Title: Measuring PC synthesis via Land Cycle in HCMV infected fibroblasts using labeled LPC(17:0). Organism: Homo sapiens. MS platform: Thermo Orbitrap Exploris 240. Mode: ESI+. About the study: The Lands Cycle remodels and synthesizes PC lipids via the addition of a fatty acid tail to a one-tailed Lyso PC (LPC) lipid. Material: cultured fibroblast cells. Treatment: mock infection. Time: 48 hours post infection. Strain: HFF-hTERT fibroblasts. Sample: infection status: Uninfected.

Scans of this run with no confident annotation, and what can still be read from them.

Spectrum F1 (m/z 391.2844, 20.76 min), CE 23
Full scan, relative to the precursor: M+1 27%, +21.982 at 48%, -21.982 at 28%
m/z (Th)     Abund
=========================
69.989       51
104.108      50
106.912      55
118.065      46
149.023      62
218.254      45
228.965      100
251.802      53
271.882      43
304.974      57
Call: Ion formula probably C24H39O4+. This scan alone may not settle the call. Some main peaks are unassigned, so the spectrum may be mixed.

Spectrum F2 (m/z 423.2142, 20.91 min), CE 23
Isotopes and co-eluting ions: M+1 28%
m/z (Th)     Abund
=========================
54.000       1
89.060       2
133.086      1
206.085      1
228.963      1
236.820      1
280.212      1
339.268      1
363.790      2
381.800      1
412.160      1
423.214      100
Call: No confident formula. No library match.

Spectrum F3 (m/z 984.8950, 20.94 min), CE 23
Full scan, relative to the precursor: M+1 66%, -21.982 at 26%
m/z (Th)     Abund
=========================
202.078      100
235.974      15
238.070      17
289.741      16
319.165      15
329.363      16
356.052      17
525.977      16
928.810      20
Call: Ion formula probably C63H118NO6+.

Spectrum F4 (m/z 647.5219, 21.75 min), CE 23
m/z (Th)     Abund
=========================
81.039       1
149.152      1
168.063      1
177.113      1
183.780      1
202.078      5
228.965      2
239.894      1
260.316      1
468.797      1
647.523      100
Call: Ion formula probably C38H72NaO6+. This ion alone may not settle the call. The spectrum may be mixed.

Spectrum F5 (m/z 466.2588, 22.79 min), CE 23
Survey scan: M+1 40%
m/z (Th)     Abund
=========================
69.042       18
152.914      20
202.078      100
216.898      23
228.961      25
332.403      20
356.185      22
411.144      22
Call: Tentative formulas, best first: C28H36NO5+ (35% of fragment height). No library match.

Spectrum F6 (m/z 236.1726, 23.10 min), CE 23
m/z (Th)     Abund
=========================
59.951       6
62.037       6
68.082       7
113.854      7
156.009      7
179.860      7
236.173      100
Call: Ion formula probably C15H23O2+. The selected precursor is its M+1 isotope peak.

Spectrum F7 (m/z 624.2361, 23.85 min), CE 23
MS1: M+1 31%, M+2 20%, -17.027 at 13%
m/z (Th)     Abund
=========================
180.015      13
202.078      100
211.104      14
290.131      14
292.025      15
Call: No confident formula. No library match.

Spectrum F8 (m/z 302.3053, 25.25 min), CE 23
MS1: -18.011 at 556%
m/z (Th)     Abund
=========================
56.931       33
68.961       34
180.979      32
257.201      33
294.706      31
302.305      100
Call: Ion formula probably C18H40NO2+. Some main peaks are unassigned, so the spectrum may be mixed.

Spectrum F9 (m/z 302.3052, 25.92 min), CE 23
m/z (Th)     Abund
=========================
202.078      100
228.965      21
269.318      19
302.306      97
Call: Ion formula C18H40NO2+; adduct and structure open. Some main peaks are unassigned, so the spectrum may be mixed.

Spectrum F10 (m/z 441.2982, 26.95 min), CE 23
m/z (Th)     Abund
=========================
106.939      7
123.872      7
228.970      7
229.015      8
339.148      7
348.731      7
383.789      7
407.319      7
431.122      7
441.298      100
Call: Ion formula probably C26H42NaO4+. This ion alone may not settle the call. The spectrum may be mixed.

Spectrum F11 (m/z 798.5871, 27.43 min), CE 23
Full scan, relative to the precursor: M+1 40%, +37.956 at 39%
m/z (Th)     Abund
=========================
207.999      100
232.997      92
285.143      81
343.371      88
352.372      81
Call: Ion formula probably C48H80NO8+. This ion alone may not settle the call.

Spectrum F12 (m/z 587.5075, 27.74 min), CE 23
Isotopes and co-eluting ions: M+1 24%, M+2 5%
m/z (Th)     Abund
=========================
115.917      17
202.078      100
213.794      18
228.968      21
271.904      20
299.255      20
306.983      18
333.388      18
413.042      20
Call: Ion formula probably C34H68NO6+. The selected precursor is its M+1 isotope peak.

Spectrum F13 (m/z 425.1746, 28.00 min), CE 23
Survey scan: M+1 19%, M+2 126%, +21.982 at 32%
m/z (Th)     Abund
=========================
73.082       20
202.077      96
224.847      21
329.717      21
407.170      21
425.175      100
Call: Tentative formulas, best first: C28H25O4+ (35% of fragment height). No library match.

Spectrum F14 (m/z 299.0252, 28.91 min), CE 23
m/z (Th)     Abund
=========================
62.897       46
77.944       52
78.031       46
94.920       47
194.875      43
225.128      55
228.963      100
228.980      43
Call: Reads as inorganic or metal-containing ion. Estimated probability 0.65. The spectrum may be mixed.

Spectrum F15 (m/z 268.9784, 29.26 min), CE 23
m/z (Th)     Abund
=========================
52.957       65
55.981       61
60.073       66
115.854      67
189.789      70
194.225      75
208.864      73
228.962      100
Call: Reads as inorganic or metal-containing ion. Estimated probability 0.65.
